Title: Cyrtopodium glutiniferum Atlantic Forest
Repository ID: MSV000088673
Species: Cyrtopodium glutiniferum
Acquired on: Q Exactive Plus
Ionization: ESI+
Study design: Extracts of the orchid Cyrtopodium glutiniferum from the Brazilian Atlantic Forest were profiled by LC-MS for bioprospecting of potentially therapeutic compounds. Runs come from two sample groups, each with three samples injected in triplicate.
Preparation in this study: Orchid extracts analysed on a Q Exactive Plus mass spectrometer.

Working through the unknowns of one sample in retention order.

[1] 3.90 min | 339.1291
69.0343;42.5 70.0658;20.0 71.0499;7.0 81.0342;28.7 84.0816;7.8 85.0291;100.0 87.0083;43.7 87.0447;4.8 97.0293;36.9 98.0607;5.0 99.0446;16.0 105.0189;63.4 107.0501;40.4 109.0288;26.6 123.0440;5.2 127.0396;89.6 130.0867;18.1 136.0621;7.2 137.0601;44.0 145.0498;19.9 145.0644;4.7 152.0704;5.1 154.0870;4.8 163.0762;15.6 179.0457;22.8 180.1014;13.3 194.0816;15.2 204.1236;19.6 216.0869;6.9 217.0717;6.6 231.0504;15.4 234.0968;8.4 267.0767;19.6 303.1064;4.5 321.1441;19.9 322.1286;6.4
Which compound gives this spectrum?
Fragments with one fitting formula: 136.0621 C5H6N5+, 130.0867 C6H12NO2+, 127.0396 C6H7O3+, 109.0288 C6H5O2+, 107.0501 C7H7O+, 105.0189 C3H5O4+, 99.0446 C5H7O2+, 97.0293 C5H5O2+, 87.0083 C3H3O3+, 85.0291 C4H5O2+, 84.0816 C5H10N+, 81.0342 C5H5O+, 71.0499 C4H7O+, 70.0658 C4H8N+. Possible markers: 70.0658 (proline immonium). Formula: undetermined. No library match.

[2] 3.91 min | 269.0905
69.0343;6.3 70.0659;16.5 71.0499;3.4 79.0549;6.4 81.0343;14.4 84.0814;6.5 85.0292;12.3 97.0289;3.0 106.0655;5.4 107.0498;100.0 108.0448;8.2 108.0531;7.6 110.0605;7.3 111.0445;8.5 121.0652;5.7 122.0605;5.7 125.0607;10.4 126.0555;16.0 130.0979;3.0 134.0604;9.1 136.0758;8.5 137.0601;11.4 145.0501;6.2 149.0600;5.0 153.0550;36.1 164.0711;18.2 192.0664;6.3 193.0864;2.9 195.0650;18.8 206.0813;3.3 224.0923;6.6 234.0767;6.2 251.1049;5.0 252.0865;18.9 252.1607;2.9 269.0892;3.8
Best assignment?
Tentatively valerylglutamine, CCCCC(=O)NC(CCC(N)=O)C(=O)O or a related isomer (C10H18N2O4, [M+K]+). Another ion of the same compound would help confirm this. Estimated probability 0.54.
Peak assignments: 69.0343 C4H5O+; 70.0659 C4H8N+; 79.0549 C6H7+; 81.0343 C5H5O+; 84.0814 C5H10N+; 85.0292 C4H5O2+; 106.0655 C7H8N+; 107.0498 C7H7O+; 108.0448 C6H6NO+; 110.0605 C6H8NO+; 111.0445 C6H7O2+; 121.0652 C8H9O+; 122.0605 C7H8NO+; 125.0607 C7H9O2+; 126.0555 C6H8NO2+; 134.0604 C8H8NO+; 136.0758 C8H10NO+; 137.0601 C8H9O2+; 145.0501 C6H9O4+; 149.0600 C9H9O2+; 153.0550 C8H9O3+; 164.0711 C9H10NO2+; 269.0892 C10H18KN2O4+ precursor

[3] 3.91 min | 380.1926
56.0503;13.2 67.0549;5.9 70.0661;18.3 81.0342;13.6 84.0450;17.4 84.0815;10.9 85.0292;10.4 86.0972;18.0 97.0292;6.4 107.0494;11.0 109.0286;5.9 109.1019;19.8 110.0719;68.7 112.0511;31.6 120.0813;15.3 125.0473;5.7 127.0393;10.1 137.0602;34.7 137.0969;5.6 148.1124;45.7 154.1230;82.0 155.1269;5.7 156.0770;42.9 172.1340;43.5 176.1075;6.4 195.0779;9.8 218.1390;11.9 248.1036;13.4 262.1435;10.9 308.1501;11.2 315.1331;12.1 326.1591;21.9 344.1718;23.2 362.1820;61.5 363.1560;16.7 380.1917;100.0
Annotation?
Best ion formula, uncertain: C16H30NO9+. Estimated probability 0.65.
Peak assignments: 56.0503 C3H6N+; 67.0549 C5H7+; 70.0661 C4H8N+; 81.0342 C5H5O+; 84.0450 C4H6NO+; 84.0815 C5H10N+; 85.0292 C4H5O2+; 86.0972 C5H12N+; 97.0292 C5H5O2+; 107.0494 C7H7O+; 109.0286 C6H5O2+; 109.1019 C8H13+; 120.0813 C8H10N+; 127.0393 C6H7O3+; 137.0602 C8H9O2+; 137.0969 C9H13O+; 148.1124 C10H14N+; 154.1230 C9H16NO+; 172.1340 C9H18NO2+; 176.1075 C11H14NO+; 218.1390 C10H20NO4+; 308.1501 C16H22NO5+ (H8O4 lost); 315.1331 C14H21NO7+•; 344.1718 C16H26NO7+ (2 H2O lost); 362.1820 C16H28NO8+ (H2O lost); 380.1917 C16H30NO9+ precursor

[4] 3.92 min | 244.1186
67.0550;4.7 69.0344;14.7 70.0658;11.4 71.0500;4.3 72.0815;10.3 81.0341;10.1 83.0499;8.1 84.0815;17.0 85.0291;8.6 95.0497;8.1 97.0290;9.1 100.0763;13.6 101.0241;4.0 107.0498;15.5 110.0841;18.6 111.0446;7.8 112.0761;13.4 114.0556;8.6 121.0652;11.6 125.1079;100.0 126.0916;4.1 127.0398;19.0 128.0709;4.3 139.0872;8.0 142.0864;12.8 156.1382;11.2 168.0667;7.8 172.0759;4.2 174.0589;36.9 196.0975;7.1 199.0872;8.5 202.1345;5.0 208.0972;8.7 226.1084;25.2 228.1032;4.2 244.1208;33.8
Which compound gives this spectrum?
Neutral losses: H2O to 226.1084, C5H8O4 to 112.0761. Fragments with one fitting formula: 168.0667 C8H10NO3+, 139.0872 C7H11N2O+, 127.0398 C6H7O3+, 125.1079 C7H13N2+, 121.0652 C8H9O+, 114.0556 C5H8NO2+, 112.0761 C6H10NO+, 111.0446 C6H7O2+, 107.0498 C7H7O+, 100.0763 C5H10NO+, 97.0290 C5H5O2+, 95.0497 C6H7O+, 85.0291 C4H5O2+, 84.0815 C5H10N+, 83.0499 C5H7O+, 81.0341 C5H5O+, 72.0815 C4H10N+, 70.0658 C4H8N+. Possible markers: 84.0815 (lysine or pipecolate immonium). Formula: undetermined. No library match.

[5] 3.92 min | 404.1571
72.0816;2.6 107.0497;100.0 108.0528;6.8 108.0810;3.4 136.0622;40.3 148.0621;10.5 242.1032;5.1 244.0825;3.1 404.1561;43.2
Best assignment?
Tentatively OCC1OC(n2cnc3c(NCc4ccc(O)cc4)ncnc32)C(O)C(O)C1O or a related isomer (C18H21N5O6, [M+H]+). Estimated probability 0.52.
Possible structures for C18H21N5O6 [M+H]+ (probability): OCC1OC(n2cnc3c(NCc4ccc(O)cc4)ncnc32)C(O)C(O)C1O: 35%; OCC1OC(n2cnc3ncnc(NCc4ccc(O)cc4)c32)C(O)C(O)C1O: 5%; other: 60%
Peak assignments: 107.0497 C7H7O+; 242.1032 C11H16NO5+; 404.1561 C18H22N5O6+ precursor

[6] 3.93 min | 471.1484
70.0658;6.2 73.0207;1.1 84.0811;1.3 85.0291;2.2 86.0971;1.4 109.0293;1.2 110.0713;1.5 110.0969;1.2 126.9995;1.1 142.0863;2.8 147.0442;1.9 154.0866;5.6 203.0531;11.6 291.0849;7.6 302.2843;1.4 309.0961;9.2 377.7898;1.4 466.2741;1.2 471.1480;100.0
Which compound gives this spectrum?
Neutral losses: C6H10O5 to 309.0961, C6H12O6 to 291.0849. Fragments with one fitting formula: 110.0969 C7H12N+, 109.0293 C6H5O2+, 86.0971 C5H12N+, 85.0291 C4H5O2+, 84.0811 C5H10N+, 70.0658 C4H8N+. Possible markers: 70.0658 (proline immonium). Formula: undetermined. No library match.

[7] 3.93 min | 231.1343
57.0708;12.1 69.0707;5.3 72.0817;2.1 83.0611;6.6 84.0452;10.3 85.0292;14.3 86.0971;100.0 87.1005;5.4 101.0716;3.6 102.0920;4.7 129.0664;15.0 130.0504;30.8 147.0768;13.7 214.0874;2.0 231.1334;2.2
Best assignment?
Tentatively valerylglutamine, CCCCC(=O)NC(CCC(N)=O)C(=O)O or a related isomer (C10H18N2O4, [M+H]+). Estimated probability 0.60.
Possible structures for C10H18N2O4 [M+H]+ (probability): valerylglutamine, CCCCC(=O)NC(CCC(N)=O)C(=O)O: 8%; isovalerylglutamine, CC(C)CC(=O)NC(CCC(N)=O)C(=O)O: 4%; other: 88%
Peak assignments: 57.0708 C4H9+; 69.0707 C5H9+; 83.0611 C4H7N2+; 84.0452 C4H6NO+; 85.0292 C4H5O2+; 86.0971 C5H12N+; 102.0920 C5H12NO+; 129.0664 C5H9N2O2+; 130.0504 C5H8NO3+; 147.0768 C5H11N2O3+ (C5H8O lost); 231.1334 C10H19N2O4+ precursor

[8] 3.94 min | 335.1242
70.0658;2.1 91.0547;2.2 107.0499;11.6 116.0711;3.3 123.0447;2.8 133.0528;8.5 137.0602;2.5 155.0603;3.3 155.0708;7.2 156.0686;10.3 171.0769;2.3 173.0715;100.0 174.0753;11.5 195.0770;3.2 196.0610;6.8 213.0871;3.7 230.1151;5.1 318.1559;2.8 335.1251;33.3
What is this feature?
C16H19N2O6+; most likely C16H18N2O6 as [M+H]+. No structure assigned. Estimated probability 0.87.
Possible structures for C16H18N2O6 [M+H]+ (probability): OCC1OC(ON=Cc2ccnc3ccccc23)C(O)C(O)C1O: 27%; OCC1OC(ON=Cc2ccc3ccccc3n2)C(O)C(O)C1O: 5%; other: 68%
Peak assignments: 107.0499 C7H7O+; 155.0708 C8H11O3+; 156.0686 C10H8N2+•; 173.0715 C10H9N2O+; 196.0610 C9H10NO4+; 335.1251 C16H19N2O6+ precursor

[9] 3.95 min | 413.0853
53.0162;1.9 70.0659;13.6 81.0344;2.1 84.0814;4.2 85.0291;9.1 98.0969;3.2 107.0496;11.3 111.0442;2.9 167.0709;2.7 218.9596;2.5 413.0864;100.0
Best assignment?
Fragments with one fitting formula: 107.0496 C7H7O+, 98.0969 C6H12N+, 85.0291 C4H5O2+, 84.0814 C5H10N+, 70.0659 C4H8N+. Possible markers: 84.0814 (lysine or pipecolate immonium), 70.0659 (proline immonium). Formula: undetermined. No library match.

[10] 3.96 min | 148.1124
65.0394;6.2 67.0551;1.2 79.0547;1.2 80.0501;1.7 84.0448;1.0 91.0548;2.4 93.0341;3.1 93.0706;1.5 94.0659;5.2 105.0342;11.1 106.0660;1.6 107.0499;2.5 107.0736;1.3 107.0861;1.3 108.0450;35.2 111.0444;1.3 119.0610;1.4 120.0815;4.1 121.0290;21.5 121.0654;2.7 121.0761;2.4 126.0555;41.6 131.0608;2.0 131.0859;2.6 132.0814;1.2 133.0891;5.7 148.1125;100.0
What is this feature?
Best ion formula, uncertain: C10H14N+. Possibly formed in the source. Some main peaks are unassigned, so the spectrum may be mixed.

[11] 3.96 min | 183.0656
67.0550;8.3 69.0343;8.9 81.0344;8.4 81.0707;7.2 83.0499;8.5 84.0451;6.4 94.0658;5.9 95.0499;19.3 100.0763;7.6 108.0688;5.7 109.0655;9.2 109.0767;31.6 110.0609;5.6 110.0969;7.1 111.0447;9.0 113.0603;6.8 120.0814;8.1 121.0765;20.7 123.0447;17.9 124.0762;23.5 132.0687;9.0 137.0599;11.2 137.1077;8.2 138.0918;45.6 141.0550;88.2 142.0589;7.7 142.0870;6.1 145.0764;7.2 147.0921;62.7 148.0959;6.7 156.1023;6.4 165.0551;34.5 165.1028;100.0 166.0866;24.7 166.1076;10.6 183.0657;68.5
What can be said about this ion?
C9H11O4+; most likely C9H10O4 as [M+H]+. No structure assigned. Some main peaks are unassigned, so the spectrum may be mixed.

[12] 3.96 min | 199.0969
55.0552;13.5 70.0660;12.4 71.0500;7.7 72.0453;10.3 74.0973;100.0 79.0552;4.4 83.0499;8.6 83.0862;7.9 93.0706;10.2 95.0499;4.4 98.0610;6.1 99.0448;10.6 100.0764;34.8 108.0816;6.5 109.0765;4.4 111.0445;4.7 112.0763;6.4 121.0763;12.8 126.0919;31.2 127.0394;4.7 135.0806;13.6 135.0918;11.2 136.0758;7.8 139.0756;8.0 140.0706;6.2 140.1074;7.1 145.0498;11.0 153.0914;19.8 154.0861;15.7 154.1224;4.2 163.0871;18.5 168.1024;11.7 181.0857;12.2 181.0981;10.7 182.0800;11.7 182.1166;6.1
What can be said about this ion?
Neutral losses: H2O to 181.0857, CH2O2 to 153.0914, CH2O2 + H2O to 135.0806. Fragments with one fitting formula: 126.0919 C7H12NO+, 121.0763 C7H9N2+, 108.0816 C7H10N+, 99.0448 C5H7O2+, 93.0706 C7H9+, 83.0862 C6H11+, 83.0499 C5H7O+, 71.0500 C4H7O+, 70.0660 C4H8N+. Formula: undetermined. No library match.

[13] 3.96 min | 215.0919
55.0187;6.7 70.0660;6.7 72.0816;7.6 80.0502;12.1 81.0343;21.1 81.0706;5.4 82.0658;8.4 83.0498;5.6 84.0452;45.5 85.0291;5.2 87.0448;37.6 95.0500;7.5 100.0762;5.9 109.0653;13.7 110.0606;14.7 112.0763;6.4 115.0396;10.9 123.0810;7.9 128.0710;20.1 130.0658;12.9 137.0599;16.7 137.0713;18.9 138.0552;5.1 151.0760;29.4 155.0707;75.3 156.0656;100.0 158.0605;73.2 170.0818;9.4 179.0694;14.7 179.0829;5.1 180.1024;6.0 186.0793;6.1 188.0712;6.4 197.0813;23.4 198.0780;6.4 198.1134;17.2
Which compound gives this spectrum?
Best ion formula, uncertain: C10H15O5+. Some main peaks are unassigned, so the spectrum may be mixed.

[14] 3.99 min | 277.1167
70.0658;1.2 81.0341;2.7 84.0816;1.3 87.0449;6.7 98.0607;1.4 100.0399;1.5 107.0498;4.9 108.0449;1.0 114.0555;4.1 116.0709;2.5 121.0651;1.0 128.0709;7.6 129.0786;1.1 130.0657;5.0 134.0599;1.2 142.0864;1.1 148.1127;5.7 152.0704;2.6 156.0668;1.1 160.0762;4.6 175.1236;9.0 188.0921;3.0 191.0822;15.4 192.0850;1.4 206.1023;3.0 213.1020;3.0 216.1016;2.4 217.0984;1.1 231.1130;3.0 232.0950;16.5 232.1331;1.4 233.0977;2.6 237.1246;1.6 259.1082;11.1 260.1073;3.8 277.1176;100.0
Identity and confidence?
Best ion formula, uncertain: C12H18N2NaO4+. Estimated probability 0.59.
Peak assignments: 70.0658 C4H8N+; 81.0341 C5H5O+; 84.0816 C5H10N+; 87.0449 C4H7O2+; 98.0607 C5H8NO+; 100.0399 C4H6NO2+; 107.0498 C7H7O+; 108.0449 C6H6NO+; 114.0555 C5H8NO2+; 116.0709 C5H10NO2+; 121.0651 C8H9O+; 128.0709 C6H10NO2+; 130.0657 C9H8N+; 134.0599 C8H8NO+; 142.0864 C7H12NO2+; 148.1127 C10H14N+; 152.0704 C8H10NO2+; 156.0668 C7H10NO3+; 160.0762 C10H10NO+; 175.1236 C11H15N2+; 188.0921 C8H14NO4+ (C4H4NNa lost); 191.0822 C10H11N2O2+ (C2H7NaO2 lost); 216.1016 C11H15NNaO2+ (CH3NO2 lost); 217.0984 C12H13N2O2+ (H5NaO2 lost); 232.0950 C11H15NNaO3+ (CH3NO lost); 237.1246 C12H17N2O3+ (HNaO lost); 277.1176 C12H18N2NaO4+ precursor

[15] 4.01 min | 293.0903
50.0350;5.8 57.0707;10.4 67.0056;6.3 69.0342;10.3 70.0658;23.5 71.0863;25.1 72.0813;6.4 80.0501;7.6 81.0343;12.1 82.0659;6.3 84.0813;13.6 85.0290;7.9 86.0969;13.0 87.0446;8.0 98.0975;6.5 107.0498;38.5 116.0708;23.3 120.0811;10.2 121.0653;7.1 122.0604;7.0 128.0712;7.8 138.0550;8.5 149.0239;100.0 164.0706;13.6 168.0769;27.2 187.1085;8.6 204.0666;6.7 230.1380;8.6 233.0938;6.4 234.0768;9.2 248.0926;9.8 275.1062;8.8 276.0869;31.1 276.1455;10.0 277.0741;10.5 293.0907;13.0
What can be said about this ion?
Best ion formula, uncertain: C12H18KN2O4+. Another ion of the same compound would help confirm this. Estimated probability 0.54.
Peak assignments: 57.0707 C4H9+; 69.0342 C4H5O+; 70.0658 C4H8N+; 71.0863 C5H11+; 72.0813 C4H10N+; 80.0501 C5H6N+; 81.0343 C5H5O+; 82.0659 C5H8N+; 84.0813 C5H10N+; 85.0290 C4H5O2+; 86.0969 C5H12N+; 87.0446 C4H7O2+; 98.0975 C6H12N+; 107.0498 C7H7O+; 116.0708 C5H10NO2+; 120.0811 C8H10N+; 121.0653 C8H9O+; 122.0604 C7H8NO+; 128.0712 C6H10NO2+; 138.0550 C7H8NO2+; 149.0239 C8H5O3+; 164.0706 C9H10NO2+; 187.1085 C8H15N2O3+; 204.0666 C11H10NO3+ (CH8KNO lost); 293.0907 C12H18KN2O4+ precursor

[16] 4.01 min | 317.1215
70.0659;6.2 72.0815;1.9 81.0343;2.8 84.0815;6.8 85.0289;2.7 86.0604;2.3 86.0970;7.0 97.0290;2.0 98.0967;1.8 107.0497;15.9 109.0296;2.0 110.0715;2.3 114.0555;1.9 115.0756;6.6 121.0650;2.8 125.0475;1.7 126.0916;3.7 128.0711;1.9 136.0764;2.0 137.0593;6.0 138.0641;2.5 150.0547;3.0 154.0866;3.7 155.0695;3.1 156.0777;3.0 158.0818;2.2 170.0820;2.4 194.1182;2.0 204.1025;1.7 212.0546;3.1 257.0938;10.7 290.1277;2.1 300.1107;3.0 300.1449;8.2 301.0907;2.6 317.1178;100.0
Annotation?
Neutral losses: C6H10O5 to 155.0695, C6H12O6 to 137.0593. Fragments with one fitting formula: 170.0820 C8H12NO3+, 158.0818 C7H12NO3+, 156.0777 C6H10N3O2+, 136.0764 C8H10NO+, 128.0711 C6H10NO2+, 126.0916 C7H12NO+, 121.0650 C8H9O+, 115.0756 C6H11O2+, 114.0555 C5H8NO2+, 110.0715 C5H8N3+, 107.0497 C7H7O+, 98.0967 C6H12N+, 97.0290 C5H5O2+, 86.0970 C5H12N+, 86.0604 C4H8NO+, 85.0289 C4H5O2+, 84.0815 C5H10N+, 81.0343 C5H5O+, 72.0815 C4H10N+, 70.0659 C4H8N+. Possible markers: 86.0970 (leucine or isoleucine immonium), 84.0815 (lysine or pipecolate immonium), 70.0659 (proline immonium). Formula: undetermined. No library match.
